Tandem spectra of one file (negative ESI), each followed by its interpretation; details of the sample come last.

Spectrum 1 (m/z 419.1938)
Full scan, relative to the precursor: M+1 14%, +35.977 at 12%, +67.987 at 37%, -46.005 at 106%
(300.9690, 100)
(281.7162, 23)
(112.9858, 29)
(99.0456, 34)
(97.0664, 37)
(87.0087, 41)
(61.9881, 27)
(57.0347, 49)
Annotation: Low-mass fragments fit 99.0456 C5H7O2-, 97.0664 C6H9O-, 87.0087 C3H3O3-, 57.0347 C3H5O-. Elutes at 693 s. Collision energy 28.

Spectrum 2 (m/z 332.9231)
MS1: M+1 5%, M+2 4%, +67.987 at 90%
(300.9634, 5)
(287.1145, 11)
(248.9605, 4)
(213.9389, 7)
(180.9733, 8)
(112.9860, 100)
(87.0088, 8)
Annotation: Likely inorganic or metal-containing ion. (p = 0.80). Elutes at 730 s. Collision energy 28.

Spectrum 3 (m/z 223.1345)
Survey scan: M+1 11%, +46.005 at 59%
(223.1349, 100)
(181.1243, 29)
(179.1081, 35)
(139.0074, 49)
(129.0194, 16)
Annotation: The ion is C13H19O3-. Elutes at 718 s. Collision energy 28.

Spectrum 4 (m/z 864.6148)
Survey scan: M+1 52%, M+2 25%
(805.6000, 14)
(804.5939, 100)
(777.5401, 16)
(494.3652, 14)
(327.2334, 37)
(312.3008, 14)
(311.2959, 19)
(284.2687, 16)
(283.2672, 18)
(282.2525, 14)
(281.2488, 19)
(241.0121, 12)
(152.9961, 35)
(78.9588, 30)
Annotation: Precursor loses C2H4O2 to 804.5939. Elutes at 526 s. Collision energy 28.

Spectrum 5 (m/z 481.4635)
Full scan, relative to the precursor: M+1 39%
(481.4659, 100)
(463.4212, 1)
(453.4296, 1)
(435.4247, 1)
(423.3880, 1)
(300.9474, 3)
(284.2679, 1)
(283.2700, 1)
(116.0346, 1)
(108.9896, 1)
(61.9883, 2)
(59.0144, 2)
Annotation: Tentative composition C31H61O3-. Elutes at 464 s. Collision energy 28.

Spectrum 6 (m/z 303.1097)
(303.1102, 59) C13H19O8- (precursor)
(300.9734, 27)
(259.2434, 91)
(257.1037, 39) C12H17O6-
(217.2336, 44)
(132.1651, 23)
(101.0246, 33) C4H5O3-
(97.0655, 30) C6H9O-
(87.0087, 78) C3H3O3-
(69.8805, 27)
(59.0141, 100) C2H3O2-
(57.0345, 24) C3H5O-
Annotation: Tentative composition C13H19O8-. This ion alone may not settle the call. (p = 0.80) The spectrum may be mixed. Elutes at 648 s. Collision energy 28.

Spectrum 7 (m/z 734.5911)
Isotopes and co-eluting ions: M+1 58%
(279.2335, 4) C18H31O2-
(112.9860, 100) C2F3O2-
(68.9949, 43) CF3-
Annotation: Tentatively the lipid Cer 40:1;O2 (C40H79NO3, [M+CF3COO]-). This ion alone may not settle the call. (p = 0.50). Elutes at 566 s. Collision energy 28.

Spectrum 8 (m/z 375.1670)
(329.1609, 100) C16H25O7-
(265.7766, 40)
(259.0490, 31)
(217.2558, 70)
(143.0717, 59) C7H11O3-
(139.0774, 33) C8H11O2-
(125.0613, 34) C7H9O2-
(112.9856, 71)
(99.0456, 34) C5H7O2-
(87.0090, 83) C3H3O3-
(85.0527, 31)
(80.8811, 36)
Annotation: Tentative composition C17H27O9-. (p = 0.80) The spectrum may be mixed. Elutes at 793 s. Collision energy 28.

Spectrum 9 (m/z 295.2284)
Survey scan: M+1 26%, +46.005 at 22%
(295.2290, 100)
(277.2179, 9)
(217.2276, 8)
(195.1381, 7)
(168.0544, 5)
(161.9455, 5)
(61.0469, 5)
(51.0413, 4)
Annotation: The ion is C18H31O3-. Elutes at 574 s. Collision energy 28.

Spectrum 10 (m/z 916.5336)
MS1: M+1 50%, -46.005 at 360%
(520.5875, 6)
(367.1714, 5) C26H23O2-
(300.9656, 21)
(281.2503, 6)
(255.2323, 13)
(152.9964, 6)
(136.1178, 5)
(125.9731, 5)
(112.9860, 100) C2H2NaO4-
(87.0089, 46) C3H3O3-
(68.9947, 22)
Annotation: Tentative composition C48H80NNaO12P-. This ion alone may not settle the call. (p = 0.61). Elutes at 483 s. Collision energy 28.

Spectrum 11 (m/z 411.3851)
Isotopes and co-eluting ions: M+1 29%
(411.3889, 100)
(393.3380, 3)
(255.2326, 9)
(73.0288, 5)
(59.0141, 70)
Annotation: Candidate ion formulas, none certain: C26H51O3- 0.87. Top candidate: [M-H]- of C26H52O3. Under C26H51O3-: assigned ions: 255.2326 C16H31O2-, 73.0288 C3H5O2-, 59.0141 C2H3O2-. Elutes at 472 s. Collision energy 28.

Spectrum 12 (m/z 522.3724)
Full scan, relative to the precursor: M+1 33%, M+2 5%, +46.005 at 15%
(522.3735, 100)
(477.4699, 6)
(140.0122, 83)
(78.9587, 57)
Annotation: Candidate ion formulas, none certain: C30H53NO4P- 0.85. Top candidate: [M-H]- of C30H54NO4P. Under C30H53NO4P-: peaks explained: 140.0122 C2H7NO4P-, 78.9587 O3P-. Elutes at 458 s. Collision energy 28.

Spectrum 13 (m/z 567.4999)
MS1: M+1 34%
(567.5007, 100) C35H67O5- (precursor)
(508.4835, 6)
(507.4789, 72) C33H63O3-
(505.5034, 8)
(300.9851, 5)
(300.9455, 4)
(283.2649, 6) C18H35O2-
(255.2328, 4) C16H31O2-
(63.0561, 3)
(59.0141, 12) C2H3O2-
Annotation: Tentative composition C35H67O5-. This ion alone may not settle the call. (p = 0.58). Elutes at 456 s. Collision energy 28.

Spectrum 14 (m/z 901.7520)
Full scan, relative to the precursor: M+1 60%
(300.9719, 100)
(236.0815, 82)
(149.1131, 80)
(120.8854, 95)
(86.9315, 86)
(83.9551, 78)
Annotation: Tentative composition C56H101O8-. Some main peaks are unassigned, so the spectrum may be mixed. Elutes at 604 s. Collision energy 28.

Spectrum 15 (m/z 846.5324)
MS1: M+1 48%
(787.5197, 19) C45H74NO8P-•
(786.5302, 100)
(347.2602, 22) C22H35O3-
(327.2341, 20) C22H31O2-
(305.2492, 14) C20H33O2-
(295.2289, 69) C18H31O3-
(283.2670, 44)
(279.2329, 18) C18H31O2-
(277.2177, 15) C18H29O2-
(253.2174, 18) C16H29O2-
(251.2020, 36) C16H27O2-
(195.1393, 11) C12H19O2-
(168.0434, 12) C4H11NO4P-
(78.9588, 11) O3P-
Annotation: Tentative composition C47H77NO10P-. This scan alone may not settle the call. (p = 0.73). Elutes at 468 s. Collision energy 28.

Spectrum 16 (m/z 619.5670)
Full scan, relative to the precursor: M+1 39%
(619.5682, 100) C40H75O4- (precursor)
(602.5618, 1)
(601.5571, 7) C40H73O3-
(576.5822, 1)
(575.5782, 12) C39H75O2-
(557.5652, 3)
(300.9559, 2)
(154.9027, 1)
(154.8882, 1)
(68.9523, 1)
(59.0141, 2) C2H3O2-
Annotation: C40H75O4-; most likely C40H76O4 as [M-H]-. No structure assigned. Class: Fatty Acyls. (p = 0.78). Elutes at 495 s. Collision energy 28.

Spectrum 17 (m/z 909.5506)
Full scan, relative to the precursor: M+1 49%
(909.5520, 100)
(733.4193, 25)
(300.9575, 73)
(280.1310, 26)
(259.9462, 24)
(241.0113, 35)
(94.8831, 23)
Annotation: Tentative composition C49H82O13P-. Elutes at 503 s. Collision energy 28.

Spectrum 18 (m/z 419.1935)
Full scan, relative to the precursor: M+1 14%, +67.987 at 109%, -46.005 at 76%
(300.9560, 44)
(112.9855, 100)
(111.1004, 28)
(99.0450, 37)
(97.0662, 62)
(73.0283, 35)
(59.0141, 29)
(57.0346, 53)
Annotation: Tentative composition C19H31O10-. This spectrum alone may not be enough to confirm it. Elutes at 775 s. Collision energy 28.

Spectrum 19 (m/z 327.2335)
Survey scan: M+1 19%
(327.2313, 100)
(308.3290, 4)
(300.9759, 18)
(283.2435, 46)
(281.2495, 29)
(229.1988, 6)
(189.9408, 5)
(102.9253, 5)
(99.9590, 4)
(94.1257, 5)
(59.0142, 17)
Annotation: Precursor loses CO2 to 283.2435. Low-mass fragments fit 59.0142 C2H3O2-. Elutes at 562 s. Collision energy 28.

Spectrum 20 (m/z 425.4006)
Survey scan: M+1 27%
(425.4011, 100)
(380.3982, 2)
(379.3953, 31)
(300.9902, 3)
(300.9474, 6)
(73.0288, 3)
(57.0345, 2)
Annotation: Precursor loses CH2O2 to 379.3953. Candidate ion formulas, none certain: C27H53O3- 0.85. Under C27H53O3-: main product ions: 379.3953 C26H51O-, 73.0288 C3H5O2-, 57.0345 C3H5O-. Elutes at 490 s. Collision energy 28.

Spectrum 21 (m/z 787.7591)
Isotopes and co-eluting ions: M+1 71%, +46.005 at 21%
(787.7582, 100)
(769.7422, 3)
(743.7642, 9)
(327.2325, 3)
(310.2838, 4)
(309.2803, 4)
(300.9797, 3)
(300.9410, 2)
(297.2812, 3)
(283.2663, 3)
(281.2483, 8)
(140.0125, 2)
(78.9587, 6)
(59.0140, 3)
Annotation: Low-mass fragments fit 59.0140 C2H3O2-. Elutes at 554 s. Collision energy 28.

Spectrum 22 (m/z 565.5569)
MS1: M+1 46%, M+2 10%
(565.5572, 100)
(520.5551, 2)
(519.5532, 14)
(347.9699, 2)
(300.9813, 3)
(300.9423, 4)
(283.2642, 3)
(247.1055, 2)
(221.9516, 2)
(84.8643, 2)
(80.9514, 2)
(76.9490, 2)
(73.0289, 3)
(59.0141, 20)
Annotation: Candidate ion formulas, none certain: C37H73O3- 0.87. Under C37H73O3-: fragments: 519.5532 C36H71O-, 283.2642 C18H35O2-, 73.0289 C3H5O2-, 59.0141 C2H3O2-. Elutes at 550 s. Collision energy 28.

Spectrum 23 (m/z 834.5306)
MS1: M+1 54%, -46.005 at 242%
(834.5277, 44) C46H77NO10P- (precursor)
(786.1674, 6)
(747.4944, 20)
(668.6109, 7)
(449.4771, 5)
(419.2566, 10) C21H40O6P-
(303.2292, 6)
(284.2686, 10)
(283.2649, 100) C18H35O2-
(221.2498, 5)
(215.8624, 9)
(152.9963, 39) C3H6O5P-
(122.9997, 6)
(78.9584, 27) O3P-
Annotation: The ion is C46H77NO10P-. This scan alone may not settle the call. (p = 0.98). Elutes at 665 s. Collision energy 28.

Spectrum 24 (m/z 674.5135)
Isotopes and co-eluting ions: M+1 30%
(674.5132, 33) C37H73NO7P- (precursor)
(436.2833, 4) C21H43NO6P-
(256.2366, 6)
(255.2334, 100) C16H31O2-
(78.9857, 10)
(78.9584, 4) O3P-
Annotation: C37H73NO7P-; most likely C37H74NO7P as [M-H]-. No structure assigned. Class: Glycerophospholipids. (p = 0.91). Elutes at 539 s. Collision energy 28.

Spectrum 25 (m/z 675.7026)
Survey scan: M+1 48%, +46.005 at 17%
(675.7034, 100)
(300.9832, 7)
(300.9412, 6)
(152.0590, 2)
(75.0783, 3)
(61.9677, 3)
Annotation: Likely inorganic or metal-containing ion. (p = 0.65). Elutes at 595 s. Collision energy 28.

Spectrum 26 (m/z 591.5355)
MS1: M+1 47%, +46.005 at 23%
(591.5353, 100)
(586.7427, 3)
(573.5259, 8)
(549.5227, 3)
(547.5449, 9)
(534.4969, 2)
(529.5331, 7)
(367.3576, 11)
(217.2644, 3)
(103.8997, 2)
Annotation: Precursor loses H2O to 573.5259, CO2 to 547.5449. Candidate ion formulas, none certain: C38H71O4- 0.90. Top candidate: [M-H]- of C38H72O4. Under C38H71O4-: assigned ions: 573.5259 C38H69O3-, 547.5449 C37H71O2-, 367.3576 C24H47O2-. Elutes at 485 s. Collision energy 28.

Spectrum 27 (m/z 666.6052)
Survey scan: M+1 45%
(666.6064, 7) C41H80NO5- (precursor)
(621.6028, 22)
(620.5995, 100) C40H78NO3-
(590.5843, 4)
(380.3537, 5) C24H46NO2-
(364.3600, 31) C24H46NO-
(339.3257, 4)
(338.3414, 7)
(321.3158, 8) C22H41O-
(300.9702, 7)
(263.2366, 6)
(237.2213, 7)
Annotation: The ion is C41H80NO5-. This scan alone may not settle the call. (p = 0.98). Elutes at 568 s. Collision energy 28.

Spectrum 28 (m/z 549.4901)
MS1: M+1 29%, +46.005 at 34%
(549.4904, 100) C35H65O4- (precursor)
(532.4855, 1)
(531.4789, 9) C35H63O3-
(507.4784, 3) C33H63O3-
(506.5042, 1)
(505.5033, 10)
(487.4892, 9) C34H63O-
(99.0458, 1) C5H7O2-
(97.0660, 1) C6H9O-
(87.0088, 1) C3H3O3-
(61.0586, 1)
(61.0548, 3)
(59.0141, 1) C2H3O2-
(57.0348, 2) C3H5O-
Annotation: Tentative composition C35H65O4-. Class: Fatty Acyls. (p = 0.88). Elutes at 460 s. Collision energy 28.

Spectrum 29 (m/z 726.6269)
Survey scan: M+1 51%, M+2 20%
(681.6235, 14)
(680.6208, 65) C42H82NO5-
(420.3824, 17)
(408.3853, 11) C26H50NO2-
(406.3698, 9) C26H48NO2-
(365.3414, 18)
(364.3618, 12)
(280.2366, 11)
(279.2682, 5)
(279.2334, 100) C18H31O2-
(217.2321, 6)
(96.9699, 5)
(78.9586, 14)
(71.0132, 7) C3H3O2-
Annotation: Tentative composition C43H84NO7-. Class: Sphingolipids. (p = 0.85). Elutes at 551 s. Collision energy 28.

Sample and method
Species: Mus musculus
MS platform: Thermo Q Exactive HF hybrid Orbitrap
Material: liver
Medium: standard chow diet
Study: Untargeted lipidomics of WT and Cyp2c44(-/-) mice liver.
